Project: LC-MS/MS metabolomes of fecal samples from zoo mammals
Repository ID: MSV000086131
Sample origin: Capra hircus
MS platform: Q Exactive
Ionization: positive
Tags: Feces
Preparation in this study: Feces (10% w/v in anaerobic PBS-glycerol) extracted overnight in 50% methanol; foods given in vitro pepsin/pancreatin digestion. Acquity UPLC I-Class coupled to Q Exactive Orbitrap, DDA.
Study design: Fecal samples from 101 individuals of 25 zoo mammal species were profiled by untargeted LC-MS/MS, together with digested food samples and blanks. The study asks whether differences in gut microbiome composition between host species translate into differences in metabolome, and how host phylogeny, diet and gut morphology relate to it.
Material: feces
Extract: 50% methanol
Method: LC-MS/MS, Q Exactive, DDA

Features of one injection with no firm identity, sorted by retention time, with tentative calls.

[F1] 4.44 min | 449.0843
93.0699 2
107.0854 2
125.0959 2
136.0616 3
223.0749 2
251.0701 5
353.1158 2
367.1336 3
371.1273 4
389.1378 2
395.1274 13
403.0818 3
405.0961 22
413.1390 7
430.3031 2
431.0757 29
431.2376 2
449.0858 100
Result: Ion C24H17O9+, likely [M+H]+ of C24H16O9; structure open.
Peak assignments: m/z 223.0749 C15H11O2+; m/z 251.0701 C16H11O3+; m/z 403.0818 C23H15O7+ loss of CH2O2; m/z 405.0961 C23H17O7+ loss of CO2; m/z 431.0757 C24H15O8+ loss of H2O; m/z 449.0858 C24H17O9+ precursor

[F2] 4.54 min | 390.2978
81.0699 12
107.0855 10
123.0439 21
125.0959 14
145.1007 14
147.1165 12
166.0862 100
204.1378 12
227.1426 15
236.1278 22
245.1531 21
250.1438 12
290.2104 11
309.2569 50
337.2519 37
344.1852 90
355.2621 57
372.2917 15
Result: Tentative composition C24H40NO3+. This ion alone may not settle the call.
Peak assignments: m/z 81.0699 C6H9+; m/z 107.0855 C8H11+; m/z 123.0439 C7H7O2+; m/z 125.0959 C8H13O+; m/z 145.1007 C11H13+; m/z 147.1165 C11H15+; m/z 166.0862 C9H12NO2+; m/z 204.1378 C13H18NO+; m/z 236.1278 C13H18NO3+; m/z 245.1531 C16H21O2+; m/z 250.1438 C14H20NO3+; m/z 290.2104 C18H28NO2+; m/z 309.2569 C23H33+ loss of CH7NO3; m/z 337.2519 C24H33O+ loss of 2 H2O + NH3; m/z 355.2621 C24H35O2+ loss of H2O + NH3

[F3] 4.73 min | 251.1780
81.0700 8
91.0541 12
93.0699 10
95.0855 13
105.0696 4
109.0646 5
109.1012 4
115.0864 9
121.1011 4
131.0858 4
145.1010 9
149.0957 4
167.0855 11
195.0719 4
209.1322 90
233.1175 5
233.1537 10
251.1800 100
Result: Tentative composition C19H23+.
Peak assignments: m/z 81.0700 C6H9+; m/z 91.0541 C7H7+; m/z 93.0699 C7H9+; m/z 95.0855 C7H11+; m/z 105.0696 C8H9+; m/z 109.1012 C8H13+; m/z 121.1011 C9H13+; m/z 131.0858 C10H11+; m/z 145.1010 C11H13+; m/z 167.0855 C13H11+ loss of C6H12; m/z 209.1322 C16H17+ loss of C3H6; m/z 251.1800 C19H23+ precursor

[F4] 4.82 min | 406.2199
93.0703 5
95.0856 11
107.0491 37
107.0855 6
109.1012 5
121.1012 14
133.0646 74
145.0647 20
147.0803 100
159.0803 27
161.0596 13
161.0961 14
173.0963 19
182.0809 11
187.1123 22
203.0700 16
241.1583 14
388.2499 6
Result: Tentative composition C22H32NO6+.
Peak assignments: m/z 93.0703 C7H9+; m/z 95.0856 C7H11+; m/z 107.0491 C7H7O+; m/z 107.0855 C8H11+; m/z 109.1012 C8H13+; m/z 121.1012 C9H13+; m/z 133.0646 C9H9O+; m/z 145.0647 C10H9O+; m/z 147.0803 C10H11O+; m/z 159.0803 C11H11O+; m/z 161.0596 C10H9O2+; m/z 161.0961 C11H13O+; m/z 173.0963 C12H13O+; m/z 182.0809 C9H12NO3+; m/z 187.1123 C13H15O+; m/z 203.0700 C12H11O3+; m/z 241.1583 C17H21O+

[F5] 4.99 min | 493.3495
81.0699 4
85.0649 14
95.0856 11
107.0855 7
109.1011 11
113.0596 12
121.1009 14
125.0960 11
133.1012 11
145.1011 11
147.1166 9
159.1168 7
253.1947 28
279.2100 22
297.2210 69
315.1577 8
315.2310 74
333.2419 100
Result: Ion C29H49O6+, likely [M+H]+ of C29H48O6; structure open.
Peak assignments: m/z 81.0699 C6H9+; m/z 85.0649 C5H9O+; m/z 95.0856 C7H11+; m/z 107.0855 C8H11+; m/z 109.1011 C8H13+; m/z 113.0596 C6H9O2+; m/z 121.1009 C9H13+; m/z 125.0960 C8H13O+; m/z 133.1012 C10H13+; m/z 145.1011 C11H13+; m/z 147.1166 C11H15+; m/z 159.1168 C12H15+; m/z 253.1947 C19H25+; m/z 315.2310 C21H31O2+; m/z 333.2419 C21H33O3+

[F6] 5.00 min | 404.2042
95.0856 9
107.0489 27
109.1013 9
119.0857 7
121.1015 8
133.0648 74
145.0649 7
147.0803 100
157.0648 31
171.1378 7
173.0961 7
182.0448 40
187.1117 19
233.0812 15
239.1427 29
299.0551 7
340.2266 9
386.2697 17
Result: Tentative composition C22H30NO6+. This ion alone may not settle the call.
Peak assignments: m/z 95.0856 C7H11+; m/z 107.0489 C7H7O+; m/z 109.1013 C8H13+; m/z 119.0857 C9H11+; m/z 121.1015 C9H13+; m/z 133.0648 C9H9O+; m/z 145.0649 C10H9O+; m/z 147.0803 C10H11O+; m/z 157.0648 C11H9O+; m/z 171.1378 C10H19O2+; m/z 173.0961 C12H13O+; m/z 182.0448 C8H8NO4+; m/z 187.1117 C13H15O+; m/z 233.0812 C13H13O4+; m/z 239.1427 C17H19O+

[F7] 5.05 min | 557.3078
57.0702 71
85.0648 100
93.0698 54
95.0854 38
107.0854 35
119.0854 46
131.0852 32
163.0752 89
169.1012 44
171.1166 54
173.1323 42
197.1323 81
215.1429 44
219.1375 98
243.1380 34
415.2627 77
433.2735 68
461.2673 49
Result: Ion C32H45O8+, likely [M+H]+ of C32H44O8; structure open.
Peak assignments: m/z 57.0702 C4H9+; m/z 85.0648 C5H9O+; m/z 93.0698 C7H9+; m/z 95.0854 C7H11+; m/z 107.0854 C8H11+; m/z 119.0854 C9H11+; m/z 131.0852 C10H11+; m/z 163.0752 C10H11O2+; m/z 169.1012 C13H13+; m/z 171.1166 C13H15+; m/z 173.1323 C13H17+; m/z 197.1323 C15H17+; m/z 215.1429 C15H19O+; m/z 219.1375 C14H19O2+; m/z 243.1380 C16H19O2+; m/z 415.2627 C29H35O2+; m/z 433.2735 C29H37O3+; m/z 461.2673 C30H37O4+ loss of C2H8O4

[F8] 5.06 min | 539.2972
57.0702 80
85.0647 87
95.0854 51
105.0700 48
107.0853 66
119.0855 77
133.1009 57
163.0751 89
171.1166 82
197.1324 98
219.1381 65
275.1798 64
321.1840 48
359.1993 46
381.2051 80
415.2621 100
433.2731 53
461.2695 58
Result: Tentative composition C32H43O7+.
Peak assignments: m/z 57.0702 C4H9+; m/z 85.0647 C5H9O+; m/z 95.0854 C7H11+; m/z 105.0700 C8H9+; m/z 107.0853 C8H11+; m/z 119.0855 C9H11+; m/z 133.1009 C10H13+; m/z 163.0751 C10H11O2+; m/z 171.1166 C13H15+; m/z 197.1324 C15H17+; m/z 219.1381 C14H19O2+; m/z 275.1798 C21H23+; m/z 321.1840 C22H25O2+; m/z 359.1993 C25H27O2+; m/z 381.2051 C24H29O4+; m/z 415.2621 C29H35O2+; m/z 433.2731 C29H37O3+; m/z 461.2695 C30H37O4+ loss of C2H6O3

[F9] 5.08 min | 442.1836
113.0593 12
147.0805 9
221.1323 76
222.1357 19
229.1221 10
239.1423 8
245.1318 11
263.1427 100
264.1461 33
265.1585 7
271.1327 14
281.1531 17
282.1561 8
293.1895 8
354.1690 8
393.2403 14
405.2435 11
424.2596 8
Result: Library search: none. No confident formula.

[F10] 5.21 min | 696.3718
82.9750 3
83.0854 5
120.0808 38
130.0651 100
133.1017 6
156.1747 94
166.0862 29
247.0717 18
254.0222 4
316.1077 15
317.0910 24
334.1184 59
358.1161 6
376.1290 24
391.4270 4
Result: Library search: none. No confident formula. Small ions: 156.1747 C10H22N+, 133.1017 C10H13+, 130.0651 C9H8N+, 120.0808 C8H10N+.

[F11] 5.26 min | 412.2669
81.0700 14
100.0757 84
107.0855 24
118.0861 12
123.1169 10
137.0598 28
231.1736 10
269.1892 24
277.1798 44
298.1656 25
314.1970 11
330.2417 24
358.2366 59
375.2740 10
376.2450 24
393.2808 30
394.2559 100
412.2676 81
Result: Tentative composition C22H38NO6+.
Peak assignments: m/z 81.0700 C6H9+; m/z 100.0757 C5H10NO+; m/z 107.0855 C8H11+; m/z 118.0861 C5H12NO2+; m/z 123.1169 C9H15+; m/z 137.0598 C8H9O2+; m/z 231.1736 C16H23O+; m/z 269.1892 C19H25O+; m/z 277.1798 C17H25O3+; m/z 298.1656 C15H24NO5+; m/z 314.1970 C16H28NO5+ loss of C6H10O; m/z 330.2417 C21H32NO2+ loss of CH6O4; m/z 358.2366 C22H32NO3+ loss of 3 H2O; m/z 412.2676 C22H38NO6+ precursor

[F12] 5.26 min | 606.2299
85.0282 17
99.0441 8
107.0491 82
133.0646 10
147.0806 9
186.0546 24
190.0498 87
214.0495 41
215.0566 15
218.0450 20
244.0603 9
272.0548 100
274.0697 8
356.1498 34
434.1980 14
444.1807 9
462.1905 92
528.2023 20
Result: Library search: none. Tentative formulas, best first: C33H36NO10+ 0.43. Small ions: 107.0491 C7H7O+, 99.0441 C5H7O2+, 85.0282 C4H5O2+.

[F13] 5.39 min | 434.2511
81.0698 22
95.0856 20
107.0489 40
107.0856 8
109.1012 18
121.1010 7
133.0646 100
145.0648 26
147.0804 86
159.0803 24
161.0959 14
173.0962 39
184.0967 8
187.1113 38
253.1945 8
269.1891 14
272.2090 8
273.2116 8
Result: Tentative composition C24H36NO6+.
Peak assignments: m/z 81.0698 C6H9+; m/z 95.0856 C7H11+; m/z 107.0489 C7H7O+; m/z 107.0856 C8H11+; m/z 109.1012 C8H13+; m/z 121.1010 C9H13+; m/z 133.0646 C9H9O+; m/z 145.0648 C10H9O+; m/z 147.0804 C10H11O+; m/z 159.0803 C11H11O+; m/z 161.0959 C11H13O+; m/z 173.0962 C12H13O+; m/z 184.0967 C9H14NO3+; m/z 187.1113 C13H15O+; m/z 253.1945 C19H25+; m/z 269.1891 C19H25O+

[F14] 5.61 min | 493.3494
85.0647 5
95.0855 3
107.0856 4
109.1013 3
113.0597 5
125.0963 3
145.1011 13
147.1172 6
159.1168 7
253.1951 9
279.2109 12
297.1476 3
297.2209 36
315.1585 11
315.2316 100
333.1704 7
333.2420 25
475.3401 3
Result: Ion C29H49O6+, likely [M+H]+ of C29H48O6; structure open.
Peak assignments: m/z 85.0647 C5H9O+; m/z 113.0597 C6H9O2+; m/z 145.1011 C11H13+; m/z 147.1172 C11H15+; m/z 159.1168 C12H15+; m/z 253.1951 C19H25+; m/z 315.2316 C21H31O2+; m/z 333.2420 C21H33O3+

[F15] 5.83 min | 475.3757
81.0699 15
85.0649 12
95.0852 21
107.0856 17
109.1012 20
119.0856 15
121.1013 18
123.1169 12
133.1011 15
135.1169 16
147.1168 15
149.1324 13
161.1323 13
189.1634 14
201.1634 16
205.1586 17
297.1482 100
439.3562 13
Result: Ion C30H51O4+, likely [M+H]+ of C30H50O4; structure open.
Peak assignments: m/z 81.0699 C6H9+; m/z 85.0649 C5H9O+; m/z 95.0852 C7H11+; m/z 107.0856 C8H11+; m/z 109.1012 C8H13+; m/z 119.0856 C9H11+; m/z 121.1013 C9H13+; m/z 123.1169 C9H15+; m/z 133.1011 C10H13+; m/z 135.1169 C10H15+; m/z 147.1168 C11H15+; m/z 149.1324 C11H17+; m/z 161.1323 C12H17+; m/z 189.1634 C14H21+; m/z 201.1634 C15H21+; m/z 205.1586 C14H21O+; m/z 439.3562 C30H47O2+ loss of 2 H2O

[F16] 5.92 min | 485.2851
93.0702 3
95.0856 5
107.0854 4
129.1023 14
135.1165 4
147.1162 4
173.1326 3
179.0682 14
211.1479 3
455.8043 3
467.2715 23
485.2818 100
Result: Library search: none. No confident formula. Small ions: 173.1326 C13H17+, 147.1162 C11H15+, 135.1165 C10H15+, 129.1023 C6H13N2O+, 107.0854 C8H11+, 95.0856 C7H11+, 93.0702 C7H9+.

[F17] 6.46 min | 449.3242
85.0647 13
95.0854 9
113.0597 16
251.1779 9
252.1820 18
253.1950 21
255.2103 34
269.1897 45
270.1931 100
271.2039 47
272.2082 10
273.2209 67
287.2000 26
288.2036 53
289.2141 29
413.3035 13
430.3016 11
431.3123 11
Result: Ion formula C27H45O5+; adduct and structure open. This ion alone may not settle the call.

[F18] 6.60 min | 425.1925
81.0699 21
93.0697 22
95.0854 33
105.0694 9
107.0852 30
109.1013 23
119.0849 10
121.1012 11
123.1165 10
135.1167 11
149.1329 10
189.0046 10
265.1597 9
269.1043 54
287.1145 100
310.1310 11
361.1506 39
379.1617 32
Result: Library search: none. No confident formula. Small ions: 149.1329 C11H17+, 135.1167 C10H15+, 123.1165 C9H15+, 121.1012 C9H13+, 119.0849 C9H11+, 109.1013 C8H13+, 107.0852 C8H11+, 105.0694 C8H9+, 95.0854 C7H11+, 93.0697 C7H9+, 81.0699 C6H9+.

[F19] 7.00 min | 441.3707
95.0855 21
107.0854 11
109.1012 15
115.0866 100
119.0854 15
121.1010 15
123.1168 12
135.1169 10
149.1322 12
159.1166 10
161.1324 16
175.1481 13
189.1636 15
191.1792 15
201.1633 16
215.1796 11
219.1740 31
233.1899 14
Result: Ion formula C30H49O2+; adduct and structure open. Likely class: Prenol lipids.
Candidates for C30H48O2 [M+H]+, with the chance of each: Soyaspongenol C, CC1(C)C=CC2(C)CCC3(C)C(=CCC4C5(C)CCC(O)C(C)(CO)C5CCC43C)C2C1 0.12; not listed 0.88
Peak assignments: m/z 95.0855 C7H11+; m/z 107.0854 C8H11+; m/z 109.1012 C8H13+; m/z 119.0854 C9H11+; m/z 121.1010 C9H13+; m/z 123.1168 C9H15+; m/z 135.1169 C10H15+; m/z 149.1322 C11H17+; m/z 159.1166 C12H15+; m/z 161.1324 C12H17+; m/z 175.1481 C13H19+; m/z 189.1636 C14H21+; m/z 191.1792 C14H23+; m/z 201.1633 C15H21+; m/z 215.1796 C16H23+; m/z 219.1740 C15H23O+; m/z 233.1899 C16H25O+

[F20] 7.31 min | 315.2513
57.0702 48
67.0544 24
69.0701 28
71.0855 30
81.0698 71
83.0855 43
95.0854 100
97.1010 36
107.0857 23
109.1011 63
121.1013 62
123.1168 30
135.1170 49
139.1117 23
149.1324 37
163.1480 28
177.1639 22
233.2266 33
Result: Tentatively Octadecanedioic acid, O=C(O)CCCCCCCCCCCCCCCCC(=O)O or a related isomer (C18H34O4, [M+H]+).
Candidates for C18H34O4 [M+H]+, with the chance of each: Octadecanedioic acid, O=C(O)CCCCCCCCCCCCCCCCC(=O)O 0.60; not listed 0.40
Peak assignments: m/z 57.0702 C4H9+; m/z 67.0544 C5H7+; m/z 69.0701 C5H9+; m/z 71.0855 C5H11+; m/z 81.0698 C6H9+; m/z 83.0855 C6H11+; m/z 95.0854 C7H11+; m/z 97.1010 C7H13+; m/z 107.0857 C8H11+; m/z 109.1011 C8H13+; m/z 121.1013 C9H13+; m/z 123.1168 C9H15+; m/z 135.1170 C10H15+; m/z 139.1117 C9H15O+; m/z 149.1324 C11H17+; m/z 163.1480 C12H19+; m/z 233.2266 C17H29+ loss of CH6O4

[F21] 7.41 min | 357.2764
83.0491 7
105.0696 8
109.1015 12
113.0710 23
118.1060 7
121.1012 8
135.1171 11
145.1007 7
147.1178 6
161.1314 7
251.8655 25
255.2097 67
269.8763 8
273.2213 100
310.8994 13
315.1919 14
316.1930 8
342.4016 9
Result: Tentative composition C24H37O2+.
Candidates for C24H36O2 [M+H]+, with the chance of each: C#CC(O)C(C)C1CCC2C3CC=C4CC(O)CCC4(C)C3CCC12C 0.11; CC12CCC3C(CCC4=CCCCC43CO)C1CCC2OC1=CCCC1 0.03; not listed 0.86
Peak assignments: m/z 83.0491 C5H7O+; m/z 105.0696 C8H9+; m/z 109.1015 C8H13+; m/z 121.1012 C9H13+; m/z 135.1171 C10H15+; m/z 145.1007 C11H13+; m/z 161.1314 C12H17+; m/z 255.2097 C19H27+; m/z 273.2213 C19H29O+ loss of C5H8O

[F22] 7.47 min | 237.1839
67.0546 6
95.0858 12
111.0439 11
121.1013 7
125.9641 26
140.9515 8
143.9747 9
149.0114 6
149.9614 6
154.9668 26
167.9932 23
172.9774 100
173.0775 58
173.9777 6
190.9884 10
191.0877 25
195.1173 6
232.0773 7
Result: Tentative composition C15H25O2+. Some main peaks are unassigned, so the spectrum may be mixed.

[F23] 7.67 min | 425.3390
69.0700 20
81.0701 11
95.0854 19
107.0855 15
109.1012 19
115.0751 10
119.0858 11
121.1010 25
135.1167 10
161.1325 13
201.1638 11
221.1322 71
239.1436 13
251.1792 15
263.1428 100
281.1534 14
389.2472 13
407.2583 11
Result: Tentative composition C29H45O2+.
Peak assignments: m/z 69.0700 C5H9+; m/z 81.0701 C6H9+; m/z 95.0854 C7H11+; m/z 107.0855 C8H11+; m/z 109.1012 C8H13+; m/z 115.0751 C6H11O2+; m/z 119.0858 C9H11+; m/z 121.1010 C9H13+; m/z 135.1167 C10H15+; m/z 161.1325 C12H17+; m/z 201.1638 C15H21+; m/z 221.1322 C17H17+; m/z 239.1436 C17H19O+; m/z 251.1792 C19H23+

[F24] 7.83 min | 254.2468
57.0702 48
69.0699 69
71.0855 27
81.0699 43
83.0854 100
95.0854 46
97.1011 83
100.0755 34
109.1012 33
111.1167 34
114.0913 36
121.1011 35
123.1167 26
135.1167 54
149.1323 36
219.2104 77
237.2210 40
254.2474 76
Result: Ion C16H32NO+, likely [M+H]+ of C16H31NO; structure open. Likely class: Fatty Acyls.
Peak assignments: m/z 57.0702 C4H9+; m/z 69.0699 C5H9+; m/z 71.0855 C5H11+; m/z 81.0699 C6H9+; m/z 83.0854 C6H11+; m/z 95.0854 C7H11+; m/z 97.1011 C7H13+; m/z 100.0755 C5H10NO+; m/z 109.1012 C8H13+; m/z 111.1167 C8H15+; m/z 114.0913 C6H12NO+; m/z 121.1011 C9H13+; m/z 123.1167 C9H15+; m/z 135.1167 C10H15+; m/z 219.2104 C16H27+ loss of H2O + NH3; m/z 237.2210 C16H29O+ loss of NH3; m/z 254.2474 C16H32NO+ precursor

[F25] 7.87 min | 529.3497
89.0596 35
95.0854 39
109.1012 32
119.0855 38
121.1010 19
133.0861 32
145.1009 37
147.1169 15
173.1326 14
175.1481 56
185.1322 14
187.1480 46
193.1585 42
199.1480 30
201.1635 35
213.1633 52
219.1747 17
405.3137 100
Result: Ion C32H49O6+, likely [M+H]+ of C32H48O6; structure open.
Peak assignments: m/z 95.0854 C7H11+; m/z 109.1012 C8H13+; m/z 119.0855 C9H11+; m/z 121.1010 C9H13+; m/z 145.1009 C11H13+; m/z 147.1169 C11H15+; m/z 173.1326 C13H17+; m/z 175.1481 C13H19+; m/z 185.1322 C14H17+; m/z 187.1480 C14H19+; m/z 193.1585 C13H21O+; m/z 199.1480 C15H19+; m/z 201.1635 C15H21+; m/z 213.1633 C16H21+; m/z 219.1747 C15H23O+; m/z 405.3137 C29H41O+
